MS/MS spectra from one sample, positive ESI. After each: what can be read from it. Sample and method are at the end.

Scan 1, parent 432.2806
415.254 13 C18H39O10+ (loss of NH3)
371.227 3
327.201 3
221.139 4
178.115 3
177.112 29 C8H17O4+ (piece *CCOCCOCCOCCO)
175.097 3
134.089 6
133.086 100 C6H13O3+ (piece *CCOCCOCCO)
131.071 3
90.063 4
89.060 96 C4H9O2+ (piece *CCOCCO)
87.046 3
What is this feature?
Likely Nonaethylene glycol, OCCOCCOCCOCCOCCOCCOCCOCCOCCO (C18H38O10, [M+NH4]+). Class: Organooxygen compounds. Confidence 0.88. Retention time: 3.5 min.
Candidates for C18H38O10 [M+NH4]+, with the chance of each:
- Nonaethylene glycol, OCCOCCOCCOCCOCCOCCOCCOCCOCCO 88%
- something else 12%

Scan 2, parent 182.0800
182.079 41
168.066 44 C8H10NO3+ (loss of CH2)
167.043 52
166.052 14
165.042 16
150.055 100 C8H8NO2+ (loss of CH4O)
148.039 59 C8H6NO2+ (loss of CH6O)
138.091 16 C8H12NO+ (loss of CO2)
123.079 49 C8H11O+ (loss of CHNO2)
122.060 46 C7H8NO+ (loss of C2H4O2)
106.066 57 C7H8N+ (loss of C2H4O3)
97.970 14
95.059 16
94.066 37 C6H8N+ (loss of C3H4O3)
What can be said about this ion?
Ion formula probably C9H12NO3+. A better scan would help confirm this. Confidence 0.73. Retention time: 0.4 min.

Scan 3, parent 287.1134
287.115 49 precursor
269.103 12 C14H13N4O2+ (loss of H2O)
244.105 24
243.088 76 C12H11N4O2+ (loss of C2H4O)
216.114 26 C12H14N3O+ (loss of C2HNO2)
216.074 22
200.080 13 C11H10N3O+ (loss of C3H5NO2)
198.100 11
198.065 30 C11H8N3O+ (loss of C3H7NO2)
173.108 52 C11H13N2+ (loss of C3H2N2O3)
172.087 100 C10H10N3+ (loss of C4H5NO3)
158.083 15
131.001 11
111.044 11 C6H7O2+ (loss of C8H8N4O)
Which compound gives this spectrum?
Likely 10-(2-hydroxyethyl)-7,8-dimethylbenzo[g]pteridine-2,4-dione, Cc1cc2nc3c(=O)[nH]c(=O)nc-3n(CCO)c2cc1C (C14H14N4O3, [M+H]+). Confidence 0.75. Retention time: 3.5 min.
Candidates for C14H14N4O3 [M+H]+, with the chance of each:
- 10-(2-hydroxyethyl)-7,8-dimethylbenzo[g]pteridine-2,4-dione, Cc1cc2nc3c(=O)[nH]c(=O)nc-3n(CCO)c2cc1C 75%
- something else 25%

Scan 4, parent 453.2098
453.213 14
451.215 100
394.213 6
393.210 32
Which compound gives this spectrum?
Ion formula probably C18H38KO10+. This ion alone may not settle the call. Some main peaks are unassigned, so the spectrum may be mixed. Retention time: 3.5 min.

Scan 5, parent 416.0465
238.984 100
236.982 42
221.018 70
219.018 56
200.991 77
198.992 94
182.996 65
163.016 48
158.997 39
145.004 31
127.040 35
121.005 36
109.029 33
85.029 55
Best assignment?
Low-mass fragments fit 109.029 C6H5O2+, 85.029 C4H5O2+. Retention time: 3.0 min.

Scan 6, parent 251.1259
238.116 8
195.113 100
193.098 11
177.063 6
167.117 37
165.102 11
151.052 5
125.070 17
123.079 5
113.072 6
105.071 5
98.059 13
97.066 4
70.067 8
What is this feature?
Low-mass fragments fit 113.072 C5H9N2O+. Tentative formulas, best first: C10H15N6O2+ (score 0.19, explains 80%). Retention time: 0.5 min.

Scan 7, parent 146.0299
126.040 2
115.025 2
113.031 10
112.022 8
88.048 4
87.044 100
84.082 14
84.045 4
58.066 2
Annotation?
Unassigned. Retention time: 0.2 min.

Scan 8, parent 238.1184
196.114 9
195.113 100 C10H15N2O2+ (loss of HNCO)
193.095 5
168.121 7
167.118 73 C9H15N2O+ (loss of C2HNO2)
165.098 3
154.073 13
125.071 86 C6H9N2O+ (loss of C5H7NO2)
123.081 4 C8H11O+ (loss of C3H5N3O2)
122.096 15 C8H12N+ (loss of C3H4N2O3)
113.071 6 C5H9N2O+ (loss of C6H7NO2)
99.064 8
98.060 41 C5H8NO+ (loss of C6H8N2O2)
70.066 28 C4H8N+ (loss of C7H8N2O3)
Identity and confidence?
Ion formula probably C11H16N3O3+. Confidence 0.68. Retention time: 0.5 min.

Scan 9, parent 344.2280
327.199 4
226.114 2
188.130 4 C9H18NO3+ (loss of C5H16O5)
187.151 19
186.148 100 C10H20NO2+ (loss of C4H14O6)
177.112 10 C8H17O4+ (loss of C6H17NO4)
168.138 7 C10H18NO+ (loss of C4H16O7)
157.018 3
138.098 2
134.089 2
133.086 34 C6H13O3+
130.084 5
128.108 3
89.060 45 C4H9O2+
What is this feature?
Ion formula probably C14H34NO8+. Confidence 0.76. Retention time: 3.1 min.

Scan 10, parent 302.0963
302.095 7 precursor
269.116 15
268.106 3
170.044 3
169.051 7
168.048 100 C8H10NOS+ (loss of C7H6N2O)
154.087 9 C8H12NO2+ (loss of C7H4N2S)
137.082 22
136.076 57 C8H10NO+ (loss of C7H6N2OS)
135.055 39 C7H7N2O+ (loss of C8H9NOS)
109.086 2
108.081 8 C7H10N+ (loss of C8H6N2O2S)
What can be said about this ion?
Tentatively Cc1c[nH]c(CSc2nc3ccc(O)cc3[nH]2)c(C)c1=O (C15H15N3O2S, [M+H]+). Class: Benzimidazoles. Confidence 0.57. Retention time: 2.0 min.
Candidates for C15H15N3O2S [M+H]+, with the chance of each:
- Cc1c[nH]c(CSc2nc3ccc(O)cc3[nH]2)c(C)c1=O 57%
- COc1ccnc(CSc2nc3c(O)cccc3[nH]2)c1C (in silico) 4%
- something else 39%

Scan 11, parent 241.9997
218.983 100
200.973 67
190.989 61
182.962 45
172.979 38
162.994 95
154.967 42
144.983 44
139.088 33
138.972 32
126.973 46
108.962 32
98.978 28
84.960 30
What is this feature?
Likely inorganic or metal-containing ion. Confidence 0.80. Retention time: 0.2 min.

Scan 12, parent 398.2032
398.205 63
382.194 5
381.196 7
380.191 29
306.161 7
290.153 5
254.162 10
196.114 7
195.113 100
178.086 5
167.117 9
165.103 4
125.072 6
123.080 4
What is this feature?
Losses from the precursor: H2O to 380.191. Retention time: 0.4 min.

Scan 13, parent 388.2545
371.229 8 C16H35O9+ (loss of NH3)
265.166 3
227.129 2
221.138 5
195.117 3
178.113 4
177.112 31 C8H17O4+ (piece *CCOCCOCCOCCO)
157.018 3
134.090 2
133.086 97 C6H13O3+ (piece *CCOCCOCCO)
131.074 4
90.064 2
89.060 100 C4H9O2+ (piece *CCOCCO)
87.044 3
Which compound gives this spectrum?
Likely Octaethylene glycol, OCCOCCOCCOCCOCCOCCOCCOCCO (C16H34O9, [M+NH4]+). Class: Organooxygen compounds. Confidence 0.88. Retention time: 3.3 min.
Candidates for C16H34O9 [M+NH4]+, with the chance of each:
- Octaethylene glycol, OCCOCCOCCOCCOCCOCCOCCOCCO 88%
- something else 12%

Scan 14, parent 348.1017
348.101 20 precursor
285.144 5
284.140 35 C16H18N3O2+ (loss of O2S)
269.117 12
214.053 12 C9H12NO3S+ (loss of C7H6N2O)
181.007 16 C7H5N2O2S+ (loss of C9H13NO2)
168.102 43 C9H14NO2+ (loss of C7H4N2O2S)
166.087 38 C9H12NO2+ (loss of C7H6N2O2S)
151.098 31
150.091 100 C9H12NO+ (loss of C7H6N2O3S)
136.076 38 C8H10NO+
135.055 52 C7H7N2O+
120.081 52 C8H10N+
93.071 7 C7H9+
What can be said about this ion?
Tentatively COc1c(C)cnc(CS(=O)(=O)c2nc3ccc(O)cc3[nH]2)c1C (C16H17N3O4S, [M+H]+). Confidence 0.54. Retention time: 3.6 min.
Candidates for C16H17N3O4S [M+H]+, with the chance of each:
- COc1c(C)cnc(CS(=O)(=O)c2nc3ccc(O)cc3[nH]2)c1C 54%
- something else 46%

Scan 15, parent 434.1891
434.189 100 precursor
416.181 8 C17H30N5O3S2+ (loss of H2O)
392.180 20 C15H30N5O3S2+ (loss of C2H2O)
323.157 19 C12H27N4O2S2+ (loss of C5H5NO2)
306.131 9 C12H24N3O2S2+ (loss of C5H8N2O2)
289.170 9 C12H25N4O2S+ (loss of C5H7NO2S)
272.143 12 C12H22N3O2S+ (loss of C5H10N2O2S)
257.199 9
240.169 10 C12H22N3O2+ (loss of C5H10N2O2S2)
201.069 34
183.112 11 C9H15N2O2+
169.097 53 C8H13N2O2+
159.057 7
127.087 18 C6H11N2O+
Which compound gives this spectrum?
Likely formula C17H31N5O4S2 ([M+H]+, ion C17H32N5O4S2+). Confidence 0.84. Retention time: 0.4 min.

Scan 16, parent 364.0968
364.095 39 precursor
300.134 57 C16H18N3O3+ (loss of O2S)
184.097 36 C9H14NO3+ (loss of C7H4N2O2S)
182.081 70 C9H12NO3+ (loss of C7H6N2O2S)
181.008 23 C7H5N2O2S+ (loss of C9H13NO3)
167.092 20
166.085 27 C9H12NO2+ (loss of C7H6N2O3S)
152.071 89 C8H10NO2+
150.092 25 C9H12NO+
139.075 27 C8H11O2+
138.092 62 C8H12NO+
136.075 21 C8H10NO+
135.055 100 C7H7N2O+
123.068 26
What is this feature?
Likely formula C16H17N3O5S ([M+H]+, ion C16H18N3O5S+). A better scan would help confirm this. Confidence 0.89. Retention time: 3.3 min.
Candidates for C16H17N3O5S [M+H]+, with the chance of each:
- COc1c(CO)cnc(CS(=O)(=O)c2nc3ccc(O)cc3[nH]2)c1C (in silico) 6%
- COc1c(C)cnc(CS(=O)(=O)c2nc3ccc(O)cc3[nH]2)c1CO (in silico) 6%
- something else 88%

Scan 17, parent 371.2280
369.192 8
295.107 5
293.138 5
291.120 6
238.020 6
210.076 17
181.049 5 C9H9O4+ (loss of C7H26O5)
177.115 14
171.068 5
163.022 5
139.076 5 C8H11O2+
133.086 78 C6H13O3+
89.060 100 C4H9O2+
87.047 7
Best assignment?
Tentatively Octaethylene glycol, OCCOCCOCCOCCOCCOCCOCCOCCO (C16H34O9, [M+H]+). This ion alone may not settle the call. Confidence 0.53. Retention time: 3.3 min.

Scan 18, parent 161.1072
155.061 12
146.065 3
145.084 15
144.081 100 C10H10N+ (loss of NH3)
143.073 52
142.065 4
128.051 5
127.055 3
117.066 18
116.053 4
115.054 23 C9H7+ (loss of CH6N2)
103.056 4
91.055 10 C7H7+ (loss of C3H6N2)
78.951 2
What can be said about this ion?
Likely Tryptamine, NCCc1c[nH]c2ccccc12 (C10H12N2, [M+H]+). Confidence 0.83. Retention time: 1.3 min.
Candidates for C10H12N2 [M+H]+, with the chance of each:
- Tryptamine, NCCc1c[nH]c2ccccc12 83%
- something else 17%

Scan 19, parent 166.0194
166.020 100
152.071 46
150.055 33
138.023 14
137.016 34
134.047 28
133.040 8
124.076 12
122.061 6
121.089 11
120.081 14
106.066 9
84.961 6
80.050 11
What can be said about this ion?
Not annotated. Retention time: 3.1 min.

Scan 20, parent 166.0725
166.073 38 precursor
151.050 8
150.048 6
149.045 100 C6H5N4O+ (loss of NH3)
124.050 40 C5H6N3O+ (loss of CH2N2)
123.080 7
123.044 7
121.052 5
119.048 7
107.023 8 C5H3N2O+ (loss of CH5N3)
95.055 13
94.066 5
84.960 10
77.041 7
Which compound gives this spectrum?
Likely formula C6H7N5O ([M+H]+, ion C6H8N5O+). Class: Imidazopyrimidines. A better scan would help confirm this. Confidence 0.93. Retention time: 0.3 min.
Candidates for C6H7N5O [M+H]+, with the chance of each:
- 7-MeG, Cn1cnc2nc(N)nc(O)c21 31%
- 1-Methylguanine, Cn1c(N)nc2nc[nH]c2c1=O 5%
- something else 64%

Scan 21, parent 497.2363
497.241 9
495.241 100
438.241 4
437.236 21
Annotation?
Ion formula probably C20H42KO11+. This ion alone may not settle the call. Some main peaks are unassigned, so the spectrum may be mixed. Retention time: 3.6 min.

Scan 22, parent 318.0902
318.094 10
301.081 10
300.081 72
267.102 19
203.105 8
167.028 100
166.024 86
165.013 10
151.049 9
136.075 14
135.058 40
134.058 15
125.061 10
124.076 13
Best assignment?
Losses from the precursor: H2O to 300.081. Low-mass fragments fit 166.024 C6H4N3O3+, 125.061 C7H9O2+. Retention time: 1.0 min.

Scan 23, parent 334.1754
221.092 24 C11H13N2O3+ (loss of C6H11NO)
204.072 7
203.082 13 C11H11N2O2+ (loss of C6H13NO2)
186.054 9 C11H8NO2+ (loss of C6H16N2O2)
177.091 5
175.087 100 C10H11N2O+ (loss of C7H13NO3)
159.065 7
158.060 35 C10H8NO+ (loss of C7H16N2O3)
157.075 9
156.080 6 C11H10N+ (loss of C6H14N2O4)
149.059 8 C9H9O2+ (loss of C8H15N3O2)
130.066 36 C9H8N+
105.033 10 C7H5O+
86.095 9 C5H12N+
Identity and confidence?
Likely formula C17H23N3O4 ([M+H]+, ion C17H24N3O4+). Confidence 0.78. Retention time: 1.0 min.
Candidates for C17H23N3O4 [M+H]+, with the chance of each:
- CC(C)CC(NC(=O)C(N)CC1C(=O)Nc2ccccc21)C(=O)O 11%
- CC(C)CC(N)C(=O)NC(CC1C(=O)Nc2ccccc21)C(=O)O (in silico) 4%
- something else 85%

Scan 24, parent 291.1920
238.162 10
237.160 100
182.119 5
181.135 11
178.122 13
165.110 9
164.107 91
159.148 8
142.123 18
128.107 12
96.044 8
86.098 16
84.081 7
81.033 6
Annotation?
Losses from the precursor: 3 H2O to 237.160. Low-mass fragments fit 86.098 C5H12N+, 84.081 C5H10N+. Tentative formulas, best first: C13H27N2O5+ (score 0.49, explains 85%). Retention time: 0.4 min.

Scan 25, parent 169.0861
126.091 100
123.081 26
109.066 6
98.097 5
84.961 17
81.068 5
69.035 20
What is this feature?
Likely formula C9H12O3 ([M+H]+, ion C9H13O3+). Some main peaks are unassigned, so the spectrum may be mixed. Retention time: 1.0 min.

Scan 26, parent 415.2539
413.291 4
413.251 3
412.281 4
216.121 2
205.040 2
177.112 18 C8H17O4+ (piece *CCOCCOCCOCCO)
153.021 2
134.090 3
133.086 51 C6H13O3+ (piece *CCOCCOCCO)
131.071 2
124.047 2
90.063 3
89.060 100 C4H9O2+ (piece *CCOCCO)
87.046 5
What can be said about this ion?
Likely Nonaethylene glycol, OCCOCCOCCOCCOCCOCCOCCOCCOCCO (C18H38O10, [M+H]+). Confidence 0.90. Retention time: 3.5 min.
Candidates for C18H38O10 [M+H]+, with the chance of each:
- Nonaethylene glycol, OCCOCCOCCOCCOCCOCCOCCOCCOCCO 90%
- something else 10%

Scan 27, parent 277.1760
224.148 9
223.144 100 C12H19N2O2+ (loss of 3 H2O)
182.118 3
181.134 4 C10H17N2O+ (loss of C2H8O4)
165.110 7
164.107 94 C10H14NO+ (loss of C2H11NO4)
145.134 11 C7H17N2O+ (loss of C5H8O4)
128.107 29 C7H14NO+ (loss of C5H11NO4)
126.092 3
98.095 5 C6H12N+ (loss of C6H13NO5)
96.045 9 C5H6NO+ (loss of C7H19NO4)
86.097 22 C5H12N+ (loss of C7H13NO5)
84.081 7 C5H10N+ (loss of C7H15NO5)
81.035 5 C5H5O+ (loss of C7H20N2O4)
Annotation?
Likely formula C12H24N2O5 ([M+H]+, ion C12H25N2O5+). Confidence 0.90. Retention time: 0.3 min.
Candidates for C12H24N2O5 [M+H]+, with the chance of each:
- CC(=O)NCCCCCNCC(=O)C(O)C(O)CO (in silico) 14%
- CC(=O)NCCCCCNCC1(O)OCC(O)C1O (in silico) 4%
- CC(=O)NCCCCCNCC1OC(O)C(O)C1O (in silico) 3%
- something else 79%

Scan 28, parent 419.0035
419.003 88 precursor
290.995 18 C9H14Cl3O4+ (loss of C3H5NaO4)
240.981 49
238.984 99 C6H10Cl2NaO4+ (loss of C6H9ClO4)
237.030 16
223.017 25 C11H8ClO3+ (loss of CH11Cl2NaO5)
221.018 100 C6H11ClNaO5+ (loss of C6H8Cl2O3)
219.017 33
218.975 17
201.006 39
182.998 35
163.015 17
110.976 15 C3H5Cl2+
85.029 18 C4H5O2+
Identity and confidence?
[M+Na]+ of C12H19Cl3O8; probably Sucralose, OCC1OC(OC2(CCl)OC(CCl)C(O)C2O)C(O)C(O)C1Cl or a near isomer. Confidence 0.84. Retention time: 2.9 min.
Candidates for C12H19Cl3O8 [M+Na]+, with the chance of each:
- Sucralose, OCC1OC(OC2(CCl)OC(CCl)C(O)C2O)C(O)C(O)C1Cl 31%
- OC1C(CCl)OC(OC2(CCl)OC(CCl)C(O)C2O)C(O)C1O 18%
- OCC1OC(CCl)(OC2OC(CCl)C(Cl)C(O)C2O)C(O)C1O 12%
- OCC1(OC2OC(CCl)C(Cl)C(O)C2O)OC(CCl)C(O)C1O 11%
- CC1(OC2OC(CO)C(Cl)C(O)C2O)OC(C(Cl)Cl)C(O)C1O 8%
- something else 20%

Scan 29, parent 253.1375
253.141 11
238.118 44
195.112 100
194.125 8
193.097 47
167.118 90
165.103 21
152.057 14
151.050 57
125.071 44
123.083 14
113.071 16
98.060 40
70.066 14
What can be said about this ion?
Low-mass fragments fit 113.071 C5H9N2O+, 70.066 C4H8N+. Retention time: 0.4 min.

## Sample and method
Organism: Homo sapiens
MS platform: maXis
Study design: Untargeted LC-MS/MS of human fecal swab extracts to test swab collection and wash extraction for a feeding study. Samples are fecal swabs, run with extraction blanks and standard mixes.
Preparation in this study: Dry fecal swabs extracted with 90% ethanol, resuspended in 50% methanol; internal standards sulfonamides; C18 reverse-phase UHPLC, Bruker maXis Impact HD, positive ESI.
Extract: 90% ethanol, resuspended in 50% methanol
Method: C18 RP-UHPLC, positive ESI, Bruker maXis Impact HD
Material: feces (swab extract)
Title: feeding study
MassIVE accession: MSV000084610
